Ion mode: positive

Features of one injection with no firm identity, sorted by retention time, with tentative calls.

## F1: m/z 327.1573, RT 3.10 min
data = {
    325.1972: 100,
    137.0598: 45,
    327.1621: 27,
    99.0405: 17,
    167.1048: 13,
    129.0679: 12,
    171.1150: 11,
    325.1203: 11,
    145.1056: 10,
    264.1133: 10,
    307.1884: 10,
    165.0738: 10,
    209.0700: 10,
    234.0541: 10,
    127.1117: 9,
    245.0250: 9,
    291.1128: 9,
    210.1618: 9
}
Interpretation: Composition C20H23O4+; not identified further. A better scan would help confirm this. Some main peaks are unassigned, so the spectrum may be mixed.

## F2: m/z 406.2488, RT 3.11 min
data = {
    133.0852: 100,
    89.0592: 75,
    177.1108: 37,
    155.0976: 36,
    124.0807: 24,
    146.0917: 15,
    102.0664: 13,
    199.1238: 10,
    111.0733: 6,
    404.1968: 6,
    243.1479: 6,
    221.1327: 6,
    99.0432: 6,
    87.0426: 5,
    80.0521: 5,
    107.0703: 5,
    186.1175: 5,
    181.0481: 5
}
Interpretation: Fragments with one fitting formula: 146.0917 C5H12N3O2+, 107.0703 C4H11O3+, 89.0592 C4H9O2+. Commonly read as 89.0592 (polyethylene glycol unit), though other structures fit.

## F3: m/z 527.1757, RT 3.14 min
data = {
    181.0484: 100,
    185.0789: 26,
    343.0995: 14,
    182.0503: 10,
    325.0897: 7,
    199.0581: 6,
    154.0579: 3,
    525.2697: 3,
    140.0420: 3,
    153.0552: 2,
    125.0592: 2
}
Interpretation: Ion C24H31O13+, likely [M+H]+ of C24H30O13; structure open. A better scan would help confirm this.
Possible structures for C24H30O13 [M+H]+ (probability): COc1cc(C(=O)OCC2OC(Oc3cc(OC)c(OC)c(OC)c3)C(O)C(O)C2O)cc(OC)c1O, p=0.19 | COc1cc(OC)c(OC2OC(COC(=O)c3cc(OC)c(O)c(OC)c3)C(O)C(O)C2O)c(OC)c1 (in silico), p=0.03 | other, p=0.78

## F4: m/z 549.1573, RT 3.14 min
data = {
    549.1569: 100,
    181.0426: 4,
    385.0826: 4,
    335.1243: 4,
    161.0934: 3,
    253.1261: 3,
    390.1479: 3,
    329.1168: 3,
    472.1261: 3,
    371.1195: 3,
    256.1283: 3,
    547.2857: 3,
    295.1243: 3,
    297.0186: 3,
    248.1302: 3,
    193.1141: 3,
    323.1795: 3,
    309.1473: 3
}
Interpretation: Tentative composition C24H30NaO13+. This ion alone may not settle the call.

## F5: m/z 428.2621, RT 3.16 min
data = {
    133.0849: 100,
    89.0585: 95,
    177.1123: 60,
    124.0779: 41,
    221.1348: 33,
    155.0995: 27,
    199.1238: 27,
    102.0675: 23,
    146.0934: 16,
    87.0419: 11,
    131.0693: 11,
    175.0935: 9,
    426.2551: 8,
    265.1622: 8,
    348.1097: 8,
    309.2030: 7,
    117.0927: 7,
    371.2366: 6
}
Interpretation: Tentative composition C22H38NO7+. A better scan would help confirm this.

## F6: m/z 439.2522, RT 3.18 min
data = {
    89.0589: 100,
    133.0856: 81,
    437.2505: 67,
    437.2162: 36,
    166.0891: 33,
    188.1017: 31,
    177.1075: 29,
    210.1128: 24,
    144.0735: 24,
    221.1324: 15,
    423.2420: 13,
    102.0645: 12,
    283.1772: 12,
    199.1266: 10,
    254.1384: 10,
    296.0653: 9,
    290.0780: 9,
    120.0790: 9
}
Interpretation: Fragments with one fitting formula: 133.0856 C6H13O3+, 89.0589 C4H9O2+. Commonly read as 133.0856 (polyethylene glycol unit), 89.0589 (polyethylene glycol unit), though other structures fit.

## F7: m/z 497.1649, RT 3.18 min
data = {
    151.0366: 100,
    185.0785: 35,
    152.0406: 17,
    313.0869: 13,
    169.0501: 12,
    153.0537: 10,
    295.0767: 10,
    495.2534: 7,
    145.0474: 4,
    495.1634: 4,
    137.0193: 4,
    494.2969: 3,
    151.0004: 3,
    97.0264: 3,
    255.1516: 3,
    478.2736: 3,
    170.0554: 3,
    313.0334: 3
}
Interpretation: Composition C23H29O12+; not identified further. A better scan would help confirm this. Some main peaks are unassigned, so the spectrum may be mixed.

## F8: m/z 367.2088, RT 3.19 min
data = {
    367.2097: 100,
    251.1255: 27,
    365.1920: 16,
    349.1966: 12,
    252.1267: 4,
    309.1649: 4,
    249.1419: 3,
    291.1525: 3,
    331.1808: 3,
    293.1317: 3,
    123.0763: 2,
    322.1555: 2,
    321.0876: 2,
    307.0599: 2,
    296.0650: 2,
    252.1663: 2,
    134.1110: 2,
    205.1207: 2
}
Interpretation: Mass differences fit H2O to 349.1966. Tentative composition C18H32NaO6+.

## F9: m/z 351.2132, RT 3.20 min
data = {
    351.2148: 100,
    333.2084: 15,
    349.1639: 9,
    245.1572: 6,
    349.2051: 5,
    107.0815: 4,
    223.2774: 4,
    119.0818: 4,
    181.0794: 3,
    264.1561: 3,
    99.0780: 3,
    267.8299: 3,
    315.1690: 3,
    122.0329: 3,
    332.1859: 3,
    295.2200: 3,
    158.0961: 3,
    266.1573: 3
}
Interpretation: Fragments with one fitting formula: 158.0961 C11H12N+, 107.0815 C3H11N2O2+.

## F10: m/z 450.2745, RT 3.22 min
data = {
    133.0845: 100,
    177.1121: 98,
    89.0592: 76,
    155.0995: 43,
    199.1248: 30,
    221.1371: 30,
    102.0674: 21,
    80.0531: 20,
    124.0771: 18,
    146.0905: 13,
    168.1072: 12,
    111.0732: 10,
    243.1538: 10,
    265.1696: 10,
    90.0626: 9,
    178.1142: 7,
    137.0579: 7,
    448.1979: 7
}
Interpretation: Fragments with one fitting formula: 89.0592 C4H9O2+. Commonly read as 89.0592 (polyethylene glycol unit), though other structures fit.

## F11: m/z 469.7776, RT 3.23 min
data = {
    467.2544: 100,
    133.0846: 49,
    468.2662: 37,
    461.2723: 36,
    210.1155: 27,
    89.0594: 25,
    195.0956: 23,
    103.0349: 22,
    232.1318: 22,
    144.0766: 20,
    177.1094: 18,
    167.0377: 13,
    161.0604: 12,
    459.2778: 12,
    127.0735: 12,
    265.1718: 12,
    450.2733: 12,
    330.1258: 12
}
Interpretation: Fragments with one fitting formula: 144.0766 C5H10N3O2+, 89.0594 C4H9O2+. Commonly read as 89.0594 (polyethylene glycol unit), though other structures fit.

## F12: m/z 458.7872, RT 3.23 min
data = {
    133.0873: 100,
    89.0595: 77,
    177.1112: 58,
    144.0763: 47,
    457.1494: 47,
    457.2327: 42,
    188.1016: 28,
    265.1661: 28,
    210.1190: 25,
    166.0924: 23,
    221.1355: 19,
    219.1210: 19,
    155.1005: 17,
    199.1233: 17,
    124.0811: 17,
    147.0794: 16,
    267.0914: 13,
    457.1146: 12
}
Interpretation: Fragments with one fitting formula: 144.0763 C5H10N3O2+, 89.0595 C4H9O2+. Commonly read as 89.0595 (polyethylene glycol unit), though other structures fit.

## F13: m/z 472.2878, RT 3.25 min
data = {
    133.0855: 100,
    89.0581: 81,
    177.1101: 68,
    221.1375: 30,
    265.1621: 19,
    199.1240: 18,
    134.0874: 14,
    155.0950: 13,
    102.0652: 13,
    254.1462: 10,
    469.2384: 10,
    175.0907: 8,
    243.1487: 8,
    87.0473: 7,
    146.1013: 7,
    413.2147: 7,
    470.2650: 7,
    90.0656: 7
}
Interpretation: Tentative composition C24H42NO8+. A better scan would help confirm this.

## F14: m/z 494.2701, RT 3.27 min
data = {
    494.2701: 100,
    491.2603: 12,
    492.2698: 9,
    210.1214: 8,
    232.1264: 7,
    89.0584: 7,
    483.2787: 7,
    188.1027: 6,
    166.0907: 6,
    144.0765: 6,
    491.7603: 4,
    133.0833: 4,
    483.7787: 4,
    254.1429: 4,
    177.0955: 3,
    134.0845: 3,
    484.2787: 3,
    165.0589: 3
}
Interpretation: Tentative composition C24H41NNaO8+. This ion alone may not settle the call.

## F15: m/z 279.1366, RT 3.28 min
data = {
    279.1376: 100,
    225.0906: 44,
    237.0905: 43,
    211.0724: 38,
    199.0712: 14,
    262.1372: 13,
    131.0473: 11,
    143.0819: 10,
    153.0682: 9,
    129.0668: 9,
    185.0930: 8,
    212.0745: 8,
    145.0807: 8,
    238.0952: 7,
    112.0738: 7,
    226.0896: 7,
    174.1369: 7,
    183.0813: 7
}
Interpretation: Mass differences fit C3H6 to 237.0905. Composition C19H19O2+; not identified further. A better scan would help confirm this.

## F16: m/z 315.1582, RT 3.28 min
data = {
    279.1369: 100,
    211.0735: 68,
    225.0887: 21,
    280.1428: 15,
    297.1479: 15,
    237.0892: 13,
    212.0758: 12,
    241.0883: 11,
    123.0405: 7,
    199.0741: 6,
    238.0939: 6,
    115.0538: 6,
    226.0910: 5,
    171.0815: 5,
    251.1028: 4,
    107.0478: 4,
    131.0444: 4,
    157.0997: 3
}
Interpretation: Mass differences fit H2O to 297.1479, 2 H2O to 279.1369. Tentative composition C19H23O4+. A better scan would help confirm this.

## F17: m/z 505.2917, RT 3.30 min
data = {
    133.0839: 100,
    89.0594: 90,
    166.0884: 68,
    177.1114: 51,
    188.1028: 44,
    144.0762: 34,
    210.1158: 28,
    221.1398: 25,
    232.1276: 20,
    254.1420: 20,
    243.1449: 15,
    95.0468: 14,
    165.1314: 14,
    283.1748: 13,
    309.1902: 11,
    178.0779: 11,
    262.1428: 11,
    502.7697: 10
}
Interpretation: Fragments with one fitting formula: 144.0762 C5H10N3O2+, 89.0594 C4H9O2+. Commonly read as 89.0594 (polyethylene glycol unit), though other structures fit.

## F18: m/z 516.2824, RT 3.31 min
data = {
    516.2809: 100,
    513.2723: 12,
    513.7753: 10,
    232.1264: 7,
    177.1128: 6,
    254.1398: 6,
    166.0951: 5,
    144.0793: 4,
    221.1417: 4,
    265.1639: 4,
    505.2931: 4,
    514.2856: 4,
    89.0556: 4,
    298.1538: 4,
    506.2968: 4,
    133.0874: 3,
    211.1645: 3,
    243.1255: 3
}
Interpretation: Tentative composition C22H46NO10S+. A better scan would help confirm this.

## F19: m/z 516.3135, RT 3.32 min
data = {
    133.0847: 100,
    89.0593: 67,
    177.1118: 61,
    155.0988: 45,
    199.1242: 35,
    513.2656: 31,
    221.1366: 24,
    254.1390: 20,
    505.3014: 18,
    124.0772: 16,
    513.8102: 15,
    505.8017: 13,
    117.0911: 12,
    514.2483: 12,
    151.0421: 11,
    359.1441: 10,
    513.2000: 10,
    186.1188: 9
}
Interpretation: Fragments with one fitting formula: 117.0911 C6H13O2+, 89.0593 C4H9O2+. Commonly read as 89.0593 (polyethylene glycol unit), though other structures fit.

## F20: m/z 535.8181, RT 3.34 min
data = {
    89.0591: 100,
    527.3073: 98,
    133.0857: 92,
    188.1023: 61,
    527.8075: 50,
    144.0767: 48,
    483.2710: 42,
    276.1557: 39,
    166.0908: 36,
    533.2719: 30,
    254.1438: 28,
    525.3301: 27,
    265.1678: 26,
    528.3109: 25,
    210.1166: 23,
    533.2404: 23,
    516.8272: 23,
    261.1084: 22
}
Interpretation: Fragments with one fitting formula: 144.0767 C5H10N3O2+, 133.0857 C6H13O3+, 89.0591 C4H9O2+. Commonly read as 133.0857 (polyethylene glycol unit), 89.0591 (polyethylene glycol unit), though other structures fit.

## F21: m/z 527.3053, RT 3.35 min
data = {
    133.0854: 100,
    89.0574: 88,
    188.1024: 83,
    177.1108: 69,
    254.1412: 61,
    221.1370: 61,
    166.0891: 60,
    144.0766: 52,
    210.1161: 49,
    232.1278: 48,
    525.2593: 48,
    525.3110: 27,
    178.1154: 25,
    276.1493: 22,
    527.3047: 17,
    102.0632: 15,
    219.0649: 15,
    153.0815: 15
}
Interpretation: Tentative composition C24H47O12+. A better scan would help confirm this. Some main peaks are unassigned, so the spectrum may be mixed.

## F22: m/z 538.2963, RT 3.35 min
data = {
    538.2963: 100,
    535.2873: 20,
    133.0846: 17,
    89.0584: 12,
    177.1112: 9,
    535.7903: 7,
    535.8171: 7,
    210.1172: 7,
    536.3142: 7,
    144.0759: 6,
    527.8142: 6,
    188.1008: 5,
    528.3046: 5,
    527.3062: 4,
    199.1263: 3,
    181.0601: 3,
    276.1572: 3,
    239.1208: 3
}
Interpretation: Tentative composition C26H45NNaO9+. This ion alone may not settle the call.

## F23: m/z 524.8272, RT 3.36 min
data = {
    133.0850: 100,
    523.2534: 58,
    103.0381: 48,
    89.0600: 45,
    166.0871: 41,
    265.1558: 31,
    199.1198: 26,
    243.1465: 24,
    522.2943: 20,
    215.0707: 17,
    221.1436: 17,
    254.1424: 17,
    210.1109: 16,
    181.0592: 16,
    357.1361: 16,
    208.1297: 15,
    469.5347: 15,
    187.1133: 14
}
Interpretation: Fragments with one fitting formula: 103.0381 C4H7O3+, 89.0600 C4H9O2+. Commonly read as 89.0600 (polyethylene glycol unit), though other structures fit.

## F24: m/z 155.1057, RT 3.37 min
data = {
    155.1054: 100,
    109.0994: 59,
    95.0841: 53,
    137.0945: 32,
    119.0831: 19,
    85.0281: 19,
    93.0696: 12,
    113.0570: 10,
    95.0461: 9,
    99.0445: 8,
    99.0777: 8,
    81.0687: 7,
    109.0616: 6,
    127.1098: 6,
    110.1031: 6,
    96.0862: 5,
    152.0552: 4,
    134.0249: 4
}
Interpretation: Mass differences fit H2O to 137.0945, CH2O2 to 109.0994, C2H4O2 to 95.0841. Tentative composition C9H15O2+. A better scan would help confirm this.

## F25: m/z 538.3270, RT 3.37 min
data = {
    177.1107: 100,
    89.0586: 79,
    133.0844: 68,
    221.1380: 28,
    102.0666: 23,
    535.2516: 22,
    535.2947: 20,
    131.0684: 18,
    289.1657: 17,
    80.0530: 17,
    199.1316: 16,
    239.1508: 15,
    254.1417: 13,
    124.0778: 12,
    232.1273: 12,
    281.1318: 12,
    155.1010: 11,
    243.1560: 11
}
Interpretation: Not annotated.
